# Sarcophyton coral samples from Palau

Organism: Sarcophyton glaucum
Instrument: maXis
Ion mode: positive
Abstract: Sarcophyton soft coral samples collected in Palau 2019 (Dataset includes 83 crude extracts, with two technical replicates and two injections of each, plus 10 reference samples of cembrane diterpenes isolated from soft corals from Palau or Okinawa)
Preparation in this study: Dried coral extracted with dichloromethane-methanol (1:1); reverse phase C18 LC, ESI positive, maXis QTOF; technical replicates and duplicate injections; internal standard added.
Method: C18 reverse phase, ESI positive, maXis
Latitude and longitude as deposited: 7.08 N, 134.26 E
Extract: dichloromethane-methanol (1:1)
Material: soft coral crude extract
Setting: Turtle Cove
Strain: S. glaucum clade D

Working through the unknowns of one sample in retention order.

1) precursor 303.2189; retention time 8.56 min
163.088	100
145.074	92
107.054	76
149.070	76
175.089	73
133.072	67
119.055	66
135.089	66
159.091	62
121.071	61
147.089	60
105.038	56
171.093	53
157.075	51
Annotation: No confident match or formula.

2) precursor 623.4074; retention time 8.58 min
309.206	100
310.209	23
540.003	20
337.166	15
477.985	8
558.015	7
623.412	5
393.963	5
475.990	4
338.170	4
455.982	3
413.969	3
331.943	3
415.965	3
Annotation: Formula candidates: C37H55N2O6+ 0.11.

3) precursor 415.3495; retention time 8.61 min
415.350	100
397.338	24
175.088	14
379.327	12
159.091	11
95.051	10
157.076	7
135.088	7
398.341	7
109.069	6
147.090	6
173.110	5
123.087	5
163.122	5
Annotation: Losses from the precursor: H2O to 397.338, 2 H2O to 379.327. Small ions: 157.076 C10H9N2+.

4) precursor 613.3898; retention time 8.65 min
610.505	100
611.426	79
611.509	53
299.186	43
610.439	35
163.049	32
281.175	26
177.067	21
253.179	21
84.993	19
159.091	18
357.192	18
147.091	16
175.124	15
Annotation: Unassigned.

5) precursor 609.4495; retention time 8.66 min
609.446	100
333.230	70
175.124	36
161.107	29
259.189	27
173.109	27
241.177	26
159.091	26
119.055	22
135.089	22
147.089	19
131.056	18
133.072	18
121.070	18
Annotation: Small ions: 161.107 C10H13N2+.

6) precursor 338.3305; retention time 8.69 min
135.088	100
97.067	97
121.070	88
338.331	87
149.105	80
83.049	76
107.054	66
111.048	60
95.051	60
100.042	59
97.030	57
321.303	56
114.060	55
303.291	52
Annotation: Losses from the precursor: NH3 to 321.303. Small ions: 83.049 C5H7O+.

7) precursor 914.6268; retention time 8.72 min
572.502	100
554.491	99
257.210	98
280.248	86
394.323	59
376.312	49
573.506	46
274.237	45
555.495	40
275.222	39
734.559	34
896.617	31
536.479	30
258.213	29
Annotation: Losses from the precursor: H2O to 896.617, C6H12O6 to 734.559.

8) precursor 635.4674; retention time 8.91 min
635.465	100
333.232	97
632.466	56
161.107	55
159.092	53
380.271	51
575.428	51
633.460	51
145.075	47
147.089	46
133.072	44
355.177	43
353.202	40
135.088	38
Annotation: Small ions: 161.107 C10H13N2+.

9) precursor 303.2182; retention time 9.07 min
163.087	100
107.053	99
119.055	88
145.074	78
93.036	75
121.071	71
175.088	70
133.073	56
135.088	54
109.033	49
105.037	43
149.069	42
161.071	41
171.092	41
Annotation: Not annotated.

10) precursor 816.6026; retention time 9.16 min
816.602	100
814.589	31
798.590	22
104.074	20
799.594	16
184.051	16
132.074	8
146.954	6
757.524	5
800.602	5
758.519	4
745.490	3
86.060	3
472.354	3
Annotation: Losses from the precursor: H2O to 798.590. Small ions: 86.060 C4H8NO+.

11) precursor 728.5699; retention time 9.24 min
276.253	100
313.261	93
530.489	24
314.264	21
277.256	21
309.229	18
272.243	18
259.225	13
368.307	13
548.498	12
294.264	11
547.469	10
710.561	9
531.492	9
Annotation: Probably HexCer 35:2;O3, C41H77NO9, as [M+H]+. Confidence 0.79.
Peaks:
  368.307 C26H40O+•
  309.229 C18H31NO3+•
  276.253 C15H34NO3+

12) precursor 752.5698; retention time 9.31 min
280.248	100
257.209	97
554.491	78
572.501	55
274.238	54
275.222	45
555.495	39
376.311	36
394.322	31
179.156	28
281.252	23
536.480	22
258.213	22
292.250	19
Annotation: Best ion formula, uncertain: C43H78NO9+. This ion alone may not settle the call.

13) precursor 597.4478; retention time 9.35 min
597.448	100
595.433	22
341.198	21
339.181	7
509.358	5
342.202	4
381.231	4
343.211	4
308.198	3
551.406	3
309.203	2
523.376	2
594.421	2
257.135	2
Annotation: Losses from the precursor: C2H6O to 551.406. Formula candidates: C33H61N2O7+ 0.16.

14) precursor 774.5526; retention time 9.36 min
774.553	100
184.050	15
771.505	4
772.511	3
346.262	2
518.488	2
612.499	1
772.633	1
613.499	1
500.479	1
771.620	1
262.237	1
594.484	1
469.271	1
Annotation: Probably HexCer 37:4;O3, C43H77NO9, as [M+Na]+. This scan alone may not settle the call. Confidence 0.76.
Peaks:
  774.553 precursor
  613.499 C34H70NaO7+ (loss of C9H7NO2)
  612.499 C39H66NO4+ (loss of C4H11NaO5)
  594.484 C37H65NNaO3+ (loss of C6H12O6)
  500.479 C32H63NNaO+
  262.237 C14H32NO3+
  184.050 C10H9NaO2+•

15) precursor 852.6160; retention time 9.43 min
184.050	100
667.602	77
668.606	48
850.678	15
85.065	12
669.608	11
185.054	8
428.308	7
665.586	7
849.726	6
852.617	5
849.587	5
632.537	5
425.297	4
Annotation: Best ion formula, uncertain: C48H87NO9P+. Confidence 0.52.
Peaks:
  852.617 precursor
  667.602 C45H79O3+ (loss of C3H8NO6P)
  632.537 C36H75NO5P+
  85.065 C5H9O+

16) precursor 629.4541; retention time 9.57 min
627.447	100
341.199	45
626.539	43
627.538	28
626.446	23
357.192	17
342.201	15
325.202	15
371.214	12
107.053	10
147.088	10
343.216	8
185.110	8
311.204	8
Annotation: No annotation.

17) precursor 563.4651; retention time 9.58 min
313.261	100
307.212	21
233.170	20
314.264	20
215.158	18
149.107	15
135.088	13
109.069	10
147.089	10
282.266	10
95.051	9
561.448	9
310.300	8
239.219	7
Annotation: Formula candidates: C30H63N2O7+ 0.52. The first would be C30H62N2O7 as [M+H]+. Assuming C30H63N2O7+: main product ions: 307.212 C15H31O6+, 149.107 C9H13N2+.

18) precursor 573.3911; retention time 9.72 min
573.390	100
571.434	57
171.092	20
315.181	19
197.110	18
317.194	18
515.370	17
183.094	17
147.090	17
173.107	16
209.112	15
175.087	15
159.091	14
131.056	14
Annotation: Unassigned.

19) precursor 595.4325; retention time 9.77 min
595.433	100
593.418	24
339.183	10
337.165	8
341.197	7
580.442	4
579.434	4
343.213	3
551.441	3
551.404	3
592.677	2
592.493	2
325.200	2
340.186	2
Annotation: Losses from the precursor: CO2 to 551.441. Formula candidates: C33H59N2O7+ 0.12.

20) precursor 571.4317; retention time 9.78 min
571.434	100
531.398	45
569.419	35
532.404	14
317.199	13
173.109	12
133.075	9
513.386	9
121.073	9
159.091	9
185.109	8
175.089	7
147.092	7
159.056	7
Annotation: Not annotated.

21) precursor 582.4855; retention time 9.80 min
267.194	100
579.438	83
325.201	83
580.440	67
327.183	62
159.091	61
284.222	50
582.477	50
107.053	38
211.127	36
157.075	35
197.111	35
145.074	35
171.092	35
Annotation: Unknown.

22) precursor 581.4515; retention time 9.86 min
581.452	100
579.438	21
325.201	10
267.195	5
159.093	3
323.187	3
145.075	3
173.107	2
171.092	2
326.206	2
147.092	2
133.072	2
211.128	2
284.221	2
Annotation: No confident match or formula.

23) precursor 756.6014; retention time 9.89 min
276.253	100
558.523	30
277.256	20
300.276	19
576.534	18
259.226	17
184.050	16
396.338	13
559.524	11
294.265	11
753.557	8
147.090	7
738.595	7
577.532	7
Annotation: Best ion formula, uncertain: C43H82NO9+. This scan alone may not settle the call. Confidence 0.73.
Peaks:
  576.534 C37H70NO3+ (loss of C6H12O6)
  558.523 C37H68NO2+ (loss of C6H14O7)
  396.338 C28H44O+•
  276.253 C15H34NO3+
  259.226 C15H31O3+

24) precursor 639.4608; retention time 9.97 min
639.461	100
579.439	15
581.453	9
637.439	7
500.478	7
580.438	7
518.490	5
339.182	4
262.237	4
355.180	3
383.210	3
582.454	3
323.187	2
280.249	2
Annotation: Best ion formula, uncertain: C38H64NaO6+.

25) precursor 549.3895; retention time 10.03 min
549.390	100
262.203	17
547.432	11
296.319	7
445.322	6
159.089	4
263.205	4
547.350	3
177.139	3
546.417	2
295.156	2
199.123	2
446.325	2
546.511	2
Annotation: Unknown.

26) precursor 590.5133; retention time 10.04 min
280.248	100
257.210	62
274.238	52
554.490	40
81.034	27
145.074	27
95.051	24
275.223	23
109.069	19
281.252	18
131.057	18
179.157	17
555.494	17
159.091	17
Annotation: Losses from the precursor: 2 H2O to 554.490. Small ions: 81.034 C5H5O+.

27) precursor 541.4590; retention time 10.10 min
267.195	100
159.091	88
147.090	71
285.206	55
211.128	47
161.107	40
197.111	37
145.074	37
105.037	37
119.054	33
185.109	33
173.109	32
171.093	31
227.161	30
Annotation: No annotation.

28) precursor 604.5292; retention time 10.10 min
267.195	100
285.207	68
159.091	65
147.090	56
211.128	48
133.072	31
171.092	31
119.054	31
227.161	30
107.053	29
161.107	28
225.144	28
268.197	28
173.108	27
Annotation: Unknown.

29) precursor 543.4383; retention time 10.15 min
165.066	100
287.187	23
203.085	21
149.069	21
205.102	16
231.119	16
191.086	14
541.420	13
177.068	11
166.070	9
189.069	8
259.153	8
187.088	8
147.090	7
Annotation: Unassigned.
